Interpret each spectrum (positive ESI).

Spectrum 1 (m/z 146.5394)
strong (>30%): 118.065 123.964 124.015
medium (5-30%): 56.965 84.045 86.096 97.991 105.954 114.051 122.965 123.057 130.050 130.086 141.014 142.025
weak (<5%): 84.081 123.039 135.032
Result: Unassigned.

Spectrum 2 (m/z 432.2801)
strong (>30%): 89.060 [C4H9O2+ (*CCOCCO)] 133.086 [C6H13O3+ (*CCOCCOCCO)] 415.254 [C18H39O10+ loss of NH3]
medium (5-30%): 87.044 [C4H7O2+] 177.112 [C8H17O4+ (*CCOCCOCCOCCO)] 221.138 [C10H21O5+ (*CCOCCOCCOCCOCCO)] 274.975 374.939
weak (<5%): 80.948 104.992 110.071 167.886 216.950 234.961 256.966 327.201 371.226 392.948
Result: Likely Nonaethylene glycol, OCCOCCOCCOCCOCCOCCOCCOCCOCCO (C18H38O10, [M+NH4]+). Likely class: Organooxygen compounds.
Candidates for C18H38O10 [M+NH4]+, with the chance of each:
- 87% Nonaethylene glycol, OCCOCCOCCOCCOCCOCCOCCOCCOCCO
- 13% other

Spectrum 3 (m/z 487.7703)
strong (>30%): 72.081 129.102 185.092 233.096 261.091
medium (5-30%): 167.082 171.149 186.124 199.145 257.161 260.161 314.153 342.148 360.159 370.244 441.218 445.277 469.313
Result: By mass alone: 171.149 C9H19N2O+, 167.082 C8H11N2O2+, 129.102 C6H13N2O+, 72.081 C4H10N+.

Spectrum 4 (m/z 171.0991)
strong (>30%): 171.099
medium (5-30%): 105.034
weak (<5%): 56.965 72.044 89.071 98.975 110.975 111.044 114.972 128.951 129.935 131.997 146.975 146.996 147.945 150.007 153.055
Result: By mass alone: 111.044 C6H7O2+.

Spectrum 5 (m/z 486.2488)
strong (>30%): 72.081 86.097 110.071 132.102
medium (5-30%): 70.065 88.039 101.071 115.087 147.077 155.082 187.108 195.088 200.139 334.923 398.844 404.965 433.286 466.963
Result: By mass alone: 155.082 C7H11N2O2+, 147.077 C5H11N2O3+, 132.102 C6H14NO2+, 115.087 C5H11N2O+, 110.071 C5H8N3+, 101.071 C4H9N2O+, 88.039 C3H6NO2+, 86.097 C5H12N+, 72.081 C4H10N+, 70.065 C4H8N+.

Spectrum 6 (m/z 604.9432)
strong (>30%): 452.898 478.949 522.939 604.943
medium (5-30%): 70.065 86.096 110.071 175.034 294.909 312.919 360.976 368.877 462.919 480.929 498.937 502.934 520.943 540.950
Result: Likely inorganic or metal-containing ion.

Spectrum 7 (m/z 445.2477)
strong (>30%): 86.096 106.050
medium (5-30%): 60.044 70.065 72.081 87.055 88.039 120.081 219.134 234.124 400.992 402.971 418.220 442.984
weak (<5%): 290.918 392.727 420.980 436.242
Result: By mass alone: 120.081 C8H10N+, 106.050 C3H8NO3+, 88.039 C3H6NO2+, 87.055 C3H7N2O+, 86.096 C5H12N+, 72.081 C4H10N+, 70.065 C4H8N+, 60.044 C2H6NO+. Ranked ion formulas (unconfirmed): C28H33N2O3+ 0.35; C20H37N4O5S+ 0.14.

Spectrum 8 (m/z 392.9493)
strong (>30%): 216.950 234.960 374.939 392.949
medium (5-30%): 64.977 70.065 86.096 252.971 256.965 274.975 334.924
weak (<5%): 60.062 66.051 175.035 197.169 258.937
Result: Likely inorganic or metal-containing ion.

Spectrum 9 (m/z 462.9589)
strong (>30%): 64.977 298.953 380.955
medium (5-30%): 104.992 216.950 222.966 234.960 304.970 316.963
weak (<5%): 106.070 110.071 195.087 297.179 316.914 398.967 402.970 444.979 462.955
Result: Likely inorganic or metal-containing ion.

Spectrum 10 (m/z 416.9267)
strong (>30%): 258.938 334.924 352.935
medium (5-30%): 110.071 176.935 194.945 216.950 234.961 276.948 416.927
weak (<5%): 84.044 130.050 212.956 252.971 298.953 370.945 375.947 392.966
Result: Likely inorganic or metal-containing ion.

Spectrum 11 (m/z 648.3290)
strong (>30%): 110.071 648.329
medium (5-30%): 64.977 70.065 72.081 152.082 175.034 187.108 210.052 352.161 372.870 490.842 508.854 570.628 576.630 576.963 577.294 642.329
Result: By mass alone: 152.082 C7H10N3O+, 110.071 C5H8N3+, 72.081 C4H10N+, 70.065 C4H8N+.

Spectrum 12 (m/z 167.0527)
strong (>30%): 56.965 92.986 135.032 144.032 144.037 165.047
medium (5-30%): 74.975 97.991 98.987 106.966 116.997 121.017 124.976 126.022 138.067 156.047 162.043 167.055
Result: Unassigned.

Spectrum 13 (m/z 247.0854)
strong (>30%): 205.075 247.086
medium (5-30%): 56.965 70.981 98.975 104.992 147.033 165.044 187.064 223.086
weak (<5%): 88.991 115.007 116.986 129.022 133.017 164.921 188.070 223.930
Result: Mass differences fit C2H2O to 205.075, C2H4O2 to 187.064.

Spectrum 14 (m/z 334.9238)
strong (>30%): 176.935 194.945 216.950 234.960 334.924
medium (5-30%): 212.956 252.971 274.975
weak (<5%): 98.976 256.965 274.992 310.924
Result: Likely inorganic or metal-containing ion.

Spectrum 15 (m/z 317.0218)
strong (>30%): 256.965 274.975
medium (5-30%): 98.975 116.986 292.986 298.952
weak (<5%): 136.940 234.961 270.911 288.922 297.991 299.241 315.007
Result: Likely inorganic or metal-containing ion.
